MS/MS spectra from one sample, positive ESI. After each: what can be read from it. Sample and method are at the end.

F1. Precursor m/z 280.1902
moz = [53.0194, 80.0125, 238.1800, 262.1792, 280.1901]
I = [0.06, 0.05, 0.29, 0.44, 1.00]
ion = ["", "C4H2NO+", "C14H24NO2+ (loss of C2H2O)", "C16H24NO2+ (loss of H2O)", "C16H26NO3+ (precursor)"]
Call: Likely formula C16H25NO3 ([M+H]+, ion C16H26NO3+). Retention time: 38.3 min.
Chance of each structure for C16H25NO3 [M+H]+: CC1CC(O)C2(CCCN3CCCC32)C2CC(=O)OC12, p=0.09 | CC1CC(O)C23CCCN4CCCC42C(=O)CC3C1O, p=0.08 | CC1CC(=O)C23CCCN4CCCC2(O)C4(O)CC3C1, p=0.05 | CC1CC23C4CCCN2CCCC3(O)C(=O)CC4C1O, p=0.03 | other, p=0.75

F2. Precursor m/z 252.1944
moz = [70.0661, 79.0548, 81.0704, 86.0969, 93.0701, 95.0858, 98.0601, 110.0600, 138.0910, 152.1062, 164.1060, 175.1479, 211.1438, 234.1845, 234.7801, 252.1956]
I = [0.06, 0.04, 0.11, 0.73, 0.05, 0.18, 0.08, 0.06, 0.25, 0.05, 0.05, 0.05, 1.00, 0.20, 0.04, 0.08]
ion = ["C4H8N+", "C6H7+", "C6H9+", "C5H12N+", "C7H9+", "C7H11+", "C5H8NO+", "C6H8NO+", "C8H12NO+", "C9H14NO+", "C10H14NO+ (loss of C5H12O)", "C13H19+ (loss of C2H7NO2)", "", "C15H24NO+ (loss of H2O)", "", "C15H26NO2+ (precursor)"]
Call: Ion formula probably C15H26NO2+. Retention time: 38.3 min.

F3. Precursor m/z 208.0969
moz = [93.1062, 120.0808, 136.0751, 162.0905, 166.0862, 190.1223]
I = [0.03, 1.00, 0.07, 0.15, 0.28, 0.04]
ion = ["", "C8H10N+ (loss of C3H4O3)", "C8H10NO+ (loss of C3H4O2)", "C10H12NO+ (loss of CH2O2)", "C9H12NO2+ (loss of C2H2O)", ""]
Call: Tentatively N-acetylphenylalanine, CC(=O)NC(Cc1ccccc1)C(=O)O (C11H13NO3, [M+H]+). Likely class: Carboxylic acids and derivatives. Retention time: 38.3 min.
Chance of each structure for C11H13NO3 [M+H]+: N-acetylphenylalanine, CC(=O)NC(Cc1ccccc1)C(=O)O, p=0.61 | other, p=0.39

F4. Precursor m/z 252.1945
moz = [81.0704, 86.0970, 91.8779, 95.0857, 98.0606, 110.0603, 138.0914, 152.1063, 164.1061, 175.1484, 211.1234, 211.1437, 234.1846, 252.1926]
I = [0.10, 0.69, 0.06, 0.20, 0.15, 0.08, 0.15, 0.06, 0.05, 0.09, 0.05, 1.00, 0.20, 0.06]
ion = ["C6H9+", "C5H12N+", "", "C7H11+", "C5H8NO+", "C6H8NO+", "C8H12NO+", "C9H14NO+", "C10H14NO+ (loss of C5H12O)", "C13H19+ (loss of C2H7NO2)", "", "", "C15H24NO+ (loss of H2O)", "C15H26NO2+ (precursor)"]
Call: Ion formula probably C15H26NO2+. Retention time: 38.3 min.

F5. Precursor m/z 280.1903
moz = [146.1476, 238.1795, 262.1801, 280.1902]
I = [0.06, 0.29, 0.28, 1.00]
ion = ["", "C14H24NO2+ (loss of C2H2O)", "C16H24NO2+ (loss of H2O)", "C16H26NO3+ (precursor)"]
Call: Ion formula probably C16H26NO3+. Retention time: 38.3 min.
Chance of each structure for C16H25NO3 [M+H]+: CC1CC(O)C23CCCN4CCCC42C(=O)CC3C1O, p=0.07 | CC1CC(O)C2(CCCN3CCCC32)C2CC(=O)OC12, p=0.04 | other, p=0.89

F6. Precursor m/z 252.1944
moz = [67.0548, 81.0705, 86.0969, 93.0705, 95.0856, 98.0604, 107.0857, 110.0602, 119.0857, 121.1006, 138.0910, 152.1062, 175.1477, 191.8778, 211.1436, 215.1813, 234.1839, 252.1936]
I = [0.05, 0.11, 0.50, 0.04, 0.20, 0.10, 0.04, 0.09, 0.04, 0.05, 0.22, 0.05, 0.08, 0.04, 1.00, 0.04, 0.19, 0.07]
ion = ["C5H7+", "C6H9+", "C5H12N+", "C7H9+", "C7H11+", "C5H8NO+", "C8H11+", "C6H8NO+", "", "C9H13+", "C8H12NO+", "C9H14NO+", "C13H19+ (loss of C2H7NO2)", "", "", "", "C15H24NO+ (loss of H2O)", "C15H26NO2+ (precursor)"]
Call: Ion formula probably C15H26NO2+. Retention time: 38.3 min.

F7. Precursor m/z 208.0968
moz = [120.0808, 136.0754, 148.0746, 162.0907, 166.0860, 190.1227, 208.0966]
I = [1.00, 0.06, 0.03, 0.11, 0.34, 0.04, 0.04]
ion = ["C8H10N+ (loss of C3H4O3)", "C8H10NO+ (loss of C3H4O2)", "", "C10H12NO+ (loss of CH2O2)", "C9H12NO2+ (loss of C2H2O)", "", "C11H14NO3+ (precursor)"]
Call: Tentatively N-acetylphenylalanine, CC(=O)NC(Cc1ccccc1)C(=O)O (C11H13NO3, [M+H]+). Likely class: Carboxylic acids and derivatives. Retention time: 38.3 min.
Chance of each structure for C11H13NO3 [M+H]+: N-acetylphenylalanine, CC(=O)NC(Cc1ccccc1)C(=O)O, p=0.61 | other, p=0.39

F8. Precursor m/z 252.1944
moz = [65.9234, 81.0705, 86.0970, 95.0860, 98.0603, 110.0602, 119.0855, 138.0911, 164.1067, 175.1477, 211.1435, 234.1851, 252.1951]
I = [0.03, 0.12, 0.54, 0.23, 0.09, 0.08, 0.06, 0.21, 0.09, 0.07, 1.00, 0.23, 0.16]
ion = ["", "C6H9+", "C5H12N+", "C7H11+", "C5H8NO+", "C6H8NO+", "C9H11+", "C8H12NO+", "C10H14NO+ (loss of C5H12O)", "C13H19+ (loss of C2H7NO2)", "", "C15H24NO+ (loss of H2O)", "C15H26NO2+ (precursor)"]
Call: Ion formula probably C15H26NO2+. Retention time: 38.4 min.

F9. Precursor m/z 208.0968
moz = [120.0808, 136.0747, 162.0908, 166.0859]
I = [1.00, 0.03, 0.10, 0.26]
ion = ["C8H10N+ (loss of C3H4O3)", "", "C10H12NO+ (loss of CH2O2)", "C9H12NO2+ (loss of C2H2O)"]
Call: Tentatively N-acetylphenylalanine, CC(=O)NC(Cc1ccccc1)C(=O)O (C11H13NO3, [M+H]+). Likely class: Carboxylic acids and derivatives. Retention time: 38.4 min.
Chance of each structure for C11H13NO3 [M+H]+: N-acetylphenylalanine, CC(=O)NC(Cc1ccccc1)C(=O)O, p=0.61 | other, p=0.39

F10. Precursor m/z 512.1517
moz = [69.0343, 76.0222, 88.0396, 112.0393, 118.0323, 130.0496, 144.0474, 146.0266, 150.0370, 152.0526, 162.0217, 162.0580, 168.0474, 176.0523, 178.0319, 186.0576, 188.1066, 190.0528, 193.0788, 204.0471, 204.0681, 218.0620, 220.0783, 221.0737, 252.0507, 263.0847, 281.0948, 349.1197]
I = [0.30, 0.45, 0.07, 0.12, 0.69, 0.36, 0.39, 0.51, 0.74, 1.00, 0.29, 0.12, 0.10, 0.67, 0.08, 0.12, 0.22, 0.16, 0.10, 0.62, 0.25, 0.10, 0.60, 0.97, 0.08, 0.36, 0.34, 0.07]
ion = ["C4H5O+", "C2H6NS+", "C3H6NO2+", "C5H6NO2+", "C4H8NOS+", "C5H8NO3+", "C6H10NOS+", "C5H8NO2S+", "C8H8NS+", "C8H10NS+", "C5H8NO3S+", "C6H12NO2S+", "C8H10NOS+", "C10H10NS+", "C9H8NOS+", "C8H12NO2S+", "C12H14NO+", "C7H12NO3S+", "C10H13N2S+", "C11H10NOS+", "C8H14NO3S+", "C12H12NOS+", "C12H14NOS+", "C11H13N2OS+", "", "", "", ""]
Call: Ion formula probably C22H30N3O7S2+. Retention time: 38.4 min.

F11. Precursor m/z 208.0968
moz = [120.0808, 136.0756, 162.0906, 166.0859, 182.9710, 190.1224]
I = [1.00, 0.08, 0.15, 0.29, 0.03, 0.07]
ion = ["C8H10N+ (loss of C3H4O3)", "C8H10NO+ (loss of C3H4O2)", "C10H12NO+ (loss of CH2O2)", "C9H12NO2+ (loss of C2H2O)", "", ""]
Call: Tentatively N-acetylphenylalanine, CC(=O)NC(Cc1ccccc1)C(=O)O (C11H13NO3, [M+H]+). Likely class: Carboxylic acids and derivatives. Retention time: 38.4 min.
Chance of each structure for C11H13NO3 [M+H]+: N-acetylphenylalanine, CC(=O)NC(Cc1ccccc1)C(=O)O, p=0.61 | other, p=0.39

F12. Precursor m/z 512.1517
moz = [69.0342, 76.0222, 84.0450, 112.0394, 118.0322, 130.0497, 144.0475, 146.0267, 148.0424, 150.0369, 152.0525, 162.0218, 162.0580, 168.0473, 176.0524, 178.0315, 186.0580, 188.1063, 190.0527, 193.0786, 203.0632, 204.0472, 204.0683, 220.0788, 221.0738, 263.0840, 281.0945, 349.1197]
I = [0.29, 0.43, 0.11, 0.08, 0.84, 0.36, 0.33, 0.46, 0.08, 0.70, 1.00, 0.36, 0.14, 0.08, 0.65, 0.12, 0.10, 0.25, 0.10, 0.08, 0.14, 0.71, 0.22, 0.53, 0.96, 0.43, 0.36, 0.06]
ion = ["C4H5O+", "C2H6NS+", "C4H6NO+", "C5H6NO2+", "C4H8NOS+", "C5H8NO3+", "C6H10NOS+", "C5H8NO2S+", "C5H10NO2S+", "C8H8NS+", "C8H10NS+", "C5H8NO3S+", "C6H12NO2S+", "C8H10NOS+", "C10H10NS+", "C9H8NOS+", "C8H12NO2S+", "C12H14NO+", "C7H12NO3S+", "C10H13N2S+", "C11H11N2S+", "C11H10NOS+", "C8H14NO3S+", "C12H14NOS+", "C11H13N2OS+", "", "", ""]
Call: Ion formula probably C22H30N3O7S2+. Retention time: 38.4 min.

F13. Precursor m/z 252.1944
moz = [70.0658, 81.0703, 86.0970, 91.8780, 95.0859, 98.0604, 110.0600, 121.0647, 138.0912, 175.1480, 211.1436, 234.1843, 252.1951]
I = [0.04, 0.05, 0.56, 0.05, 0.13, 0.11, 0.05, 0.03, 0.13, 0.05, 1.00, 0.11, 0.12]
ion = ["", "C6H9+", "C5H12N+", "", "C7H11+", "C5H8NO+", "C6H8NO+", "", "C8H12NO+", "C13H19+ (loss of C2H7NO2)", "", "C15H24NO+ (loss of H2O)", "C15H26NO2+ (precursor)"]
Call: Ion formula probably C15H26NO2+. Retention time: 38.4 min.

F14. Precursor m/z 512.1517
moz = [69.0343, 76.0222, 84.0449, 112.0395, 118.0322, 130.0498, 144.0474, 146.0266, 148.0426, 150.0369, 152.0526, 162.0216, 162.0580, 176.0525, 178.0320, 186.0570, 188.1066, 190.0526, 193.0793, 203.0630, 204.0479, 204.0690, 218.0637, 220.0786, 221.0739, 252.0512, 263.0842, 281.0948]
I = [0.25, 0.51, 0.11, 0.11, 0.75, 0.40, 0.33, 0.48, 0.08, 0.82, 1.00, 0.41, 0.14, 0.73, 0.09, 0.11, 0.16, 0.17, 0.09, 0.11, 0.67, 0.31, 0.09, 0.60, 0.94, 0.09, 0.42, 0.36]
ion = ["C4H5O+", "C2H6NS+", "C4H6NO+", "C5H6NO2+", "C4H8NOS+", "C5H8NO3+", "C6H10NOS+", "C5H8NO2S+", "C5H10NO2S+", "C8H8NS+", "C8H10NS+", "C5H8NO3S+", "C6H12NO2S+", "C10H10NS+", "C9H8NOS+", "C8H12NO2S+", "C12H14NO+", "C7H12NO3S+", "C10H13N2S+", "C11H11N2S+", "C11H10NOS+", "C8H14NO3S+", "", "C12H14NOS+", "C11H13N2OS+", "", "", ""]
Call: Ion formula probably C22H30N3O7S2+. Retention time: 38.4 min.

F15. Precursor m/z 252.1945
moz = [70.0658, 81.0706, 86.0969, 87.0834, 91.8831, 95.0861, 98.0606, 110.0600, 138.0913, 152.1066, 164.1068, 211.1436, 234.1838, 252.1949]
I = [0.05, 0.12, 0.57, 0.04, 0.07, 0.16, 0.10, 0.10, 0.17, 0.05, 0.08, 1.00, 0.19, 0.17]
ion = ["C4H8N+", "C6H9+", "C5H12N+", "", "", "C7H11+", "C5H8NO+", "C6H8NO+", "C8H12NO+", "C9H14NO+", "C10H14NO+ (loss of C5H12O)", "", "C15H24NO+ (loss of H2O)", "C15H26NO2+ (precursor)"]
Call: Ion formula probably C15H26NO2+. Retention time: 38.4 min.

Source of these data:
Organism or sample type: Streptomyces coelicolor
Acquired on: Diones UltiMate 3000
Preparation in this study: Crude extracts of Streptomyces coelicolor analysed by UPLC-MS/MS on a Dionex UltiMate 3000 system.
Dataset: Streptomyces data August 2019
